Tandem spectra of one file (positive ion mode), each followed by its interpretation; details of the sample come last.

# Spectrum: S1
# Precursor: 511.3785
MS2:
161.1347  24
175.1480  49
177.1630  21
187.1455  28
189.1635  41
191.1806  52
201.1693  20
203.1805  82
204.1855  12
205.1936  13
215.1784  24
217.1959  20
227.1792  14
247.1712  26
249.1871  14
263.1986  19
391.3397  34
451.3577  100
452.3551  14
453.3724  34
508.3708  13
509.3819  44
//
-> Composition C33H51O4+; not identified further. Likely class: Prenol lipids. A better scan would help confirm this. Observed at 500 s.
Peaks: 175.1480 C13H19+; 177.1630 C13H21+; 189.1635 C14H21+; 191.1806 C14H23+; 203.1805 C15H23+; 205.1936 C15H25+; 215.1784 C16H23+; 217.1959 C16H25+; 227.1792 C17H23+; 263.1986 C17H27O2+; 451.3577 C31H47O2+ (C2H4O2 lost); 453.3724 C31H49O2+ (C2H2O2 lost)

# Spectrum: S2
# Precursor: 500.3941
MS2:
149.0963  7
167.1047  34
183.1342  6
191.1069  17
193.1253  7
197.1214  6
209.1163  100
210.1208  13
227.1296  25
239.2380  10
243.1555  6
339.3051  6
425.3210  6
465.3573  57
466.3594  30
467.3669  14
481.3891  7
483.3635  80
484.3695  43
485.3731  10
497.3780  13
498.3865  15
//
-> Ion formula probably C28H54NO6+. A better scan would help confirm this. Observed at 501 s.

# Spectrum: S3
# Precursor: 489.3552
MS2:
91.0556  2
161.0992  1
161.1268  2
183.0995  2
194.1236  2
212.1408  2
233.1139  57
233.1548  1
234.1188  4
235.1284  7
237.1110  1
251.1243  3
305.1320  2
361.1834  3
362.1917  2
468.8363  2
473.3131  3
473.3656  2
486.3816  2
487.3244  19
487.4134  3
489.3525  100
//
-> C28H50NaO5+; most likely C28H50O5 as [M+Na]+. No structure assigned. A better scan would help confirm this. Observed at 523 s.
Peaks: 233.1139 C12H18NaO3+; 251.1243 C12H20NaO4+; 489.3525 C28H50NaO5+ (precursor)

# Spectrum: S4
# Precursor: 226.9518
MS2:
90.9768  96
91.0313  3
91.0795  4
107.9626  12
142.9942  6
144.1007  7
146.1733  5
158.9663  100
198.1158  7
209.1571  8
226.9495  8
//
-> Reads as salt cluster ion (C3HO4F3Na3+). Observed at 590 s.

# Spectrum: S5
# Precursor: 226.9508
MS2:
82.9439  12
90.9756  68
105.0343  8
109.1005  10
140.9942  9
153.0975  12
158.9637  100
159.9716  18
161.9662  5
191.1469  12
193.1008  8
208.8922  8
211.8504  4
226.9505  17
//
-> Reads as inorganic or metal-containing ion. Observed at 595 s.

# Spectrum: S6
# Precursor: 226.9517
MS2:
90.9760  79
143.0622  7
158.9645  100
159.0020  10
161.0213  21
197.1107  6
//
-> Reads as inorganic or metal-containing ion. Observed at 597 s.

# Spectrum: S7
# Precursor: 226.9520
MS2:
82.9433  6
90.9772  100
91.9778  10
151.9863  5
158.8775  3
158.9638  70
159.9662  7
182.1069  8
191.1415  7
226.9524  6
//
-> Reads as inorganic or metal-containing ion. Observed at 597 s.

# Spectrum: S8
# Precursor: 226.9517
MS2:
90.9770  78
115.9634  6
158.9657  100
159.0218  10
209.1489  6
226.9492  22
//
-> Reads as salt cluster ion (C3H3O6Na4+). A better scan would help confirm this. Observed at 599 s.

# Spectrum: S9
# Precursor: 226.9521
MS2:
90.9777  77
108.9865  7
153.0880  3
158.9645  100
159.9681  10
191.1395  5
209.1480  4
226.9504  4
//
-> Reads as inorganic or metal-containing ion. Observed at 600 s.

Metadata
Study organism: Homo sapiens
Acquired on: maXis
Preparation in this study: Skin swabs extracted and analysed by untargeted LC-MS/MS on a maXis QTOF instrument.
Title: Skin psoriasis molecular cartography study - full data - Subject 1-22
